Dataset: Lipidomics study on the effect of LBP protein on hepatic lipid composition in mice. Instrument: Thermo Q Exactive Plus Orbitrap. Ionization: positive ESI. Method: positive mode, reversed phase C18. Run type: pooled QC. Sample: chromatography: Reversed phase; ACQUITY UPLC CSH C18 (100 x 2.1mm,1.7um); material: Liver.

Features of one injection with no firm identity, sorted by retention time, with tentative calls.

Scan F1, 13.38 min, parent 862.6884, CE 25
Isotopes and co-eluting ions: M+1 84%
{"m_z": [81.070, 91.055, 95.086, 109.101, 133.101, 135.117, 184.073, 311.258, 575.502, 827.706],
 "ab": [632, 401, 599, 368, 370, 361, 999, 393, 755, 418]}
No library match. Formula: undetermined. Small ions: 135.117 C10H15+, 133.101 C10H13+, 109.101 C8H13+, 95.086 C7H11+, 91.055 C7H7+, 81.070 C6H9+. Often a marker: 91.055 (benzyl or tropylium); isomers are possible.

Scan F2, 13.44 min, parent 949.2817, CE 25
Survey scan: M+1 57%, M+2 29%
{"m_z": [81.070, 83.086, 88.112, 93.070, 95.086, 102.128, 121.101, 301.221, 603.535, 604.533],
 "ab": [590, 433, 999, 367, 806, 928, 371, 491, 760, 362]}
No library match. Formula: undetermined. Small ions: 121.101 C9H13+, 102.128 C6H16N+, 95.086 C7H11+, 93.070 C7H9+, 88.112 C5H14N+, 83.086 C6H11+, 81.070 C6H9+.

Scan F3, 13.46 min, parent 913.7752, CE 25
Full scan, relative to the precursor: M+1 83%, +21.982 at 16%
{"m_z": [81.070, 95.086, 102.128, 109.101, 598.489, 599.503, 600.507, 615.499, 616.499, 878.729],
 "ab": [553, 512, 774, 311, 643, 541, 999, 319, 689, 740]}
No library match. Formula: undetermined. Small ions: 109.101 C8H13+, 102.128 C6H16N+, 95.086 C7H11+, 81.070 C6H9+.

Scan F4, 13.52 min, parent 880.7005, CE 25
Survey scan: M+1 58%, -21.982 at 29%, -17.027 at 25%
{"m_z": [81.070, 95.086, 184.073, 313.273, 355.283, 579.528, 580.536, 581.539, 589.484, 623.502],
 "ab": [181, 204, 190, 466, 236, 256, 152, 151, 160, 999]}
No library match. Formula: undetermined. Small ions: 95.086 C7H11+, 81.070 C6H9+.

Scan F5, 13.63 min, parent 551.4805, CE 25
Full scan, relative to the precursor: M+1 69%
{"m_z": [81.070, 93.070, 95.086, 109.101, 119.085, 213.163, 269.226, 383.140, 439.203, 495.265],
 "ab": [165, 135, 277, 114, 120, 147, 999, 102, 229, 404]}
Tentative composition C38H63O2+.

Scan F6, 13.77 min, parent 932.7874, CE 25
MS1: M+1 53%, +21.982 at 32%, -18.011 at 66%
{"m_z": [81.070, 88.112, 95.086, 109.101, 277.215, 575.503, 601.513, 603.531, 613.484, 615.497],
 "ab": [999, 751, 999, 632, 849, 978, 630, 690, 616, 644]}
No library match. Formula: undetermined. Small ions: 109.101 C8H13+, 95.086 C7H11+, 88.112 C5H14N+, 81.070 C6H9+.

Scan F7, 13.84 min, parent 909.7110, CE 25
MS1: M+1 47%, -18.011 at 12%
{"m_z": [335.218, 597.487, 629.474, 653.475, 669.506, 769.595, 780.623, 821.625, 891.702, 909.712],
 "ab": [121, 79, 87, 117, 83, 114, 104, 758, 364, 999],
 "label": ["", "", "C37H66NaO6+", "C39H66NaO6+", "C40H70NaO6+", "C46H82NaO7+", "C48H85NaO6+•", "C50H86NaO7+", "", "C55H98NaO8+ (precursor)"]}
Tentative composition C55H98NaO8+.

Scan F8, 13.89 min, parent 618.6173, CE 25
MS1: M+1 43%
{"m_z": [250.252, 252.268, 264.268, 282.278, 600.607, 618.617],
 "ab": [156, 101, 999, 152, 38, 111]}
Ion formula C41H80NO2+; adduct and structure open. This ion alone may not settle the call.
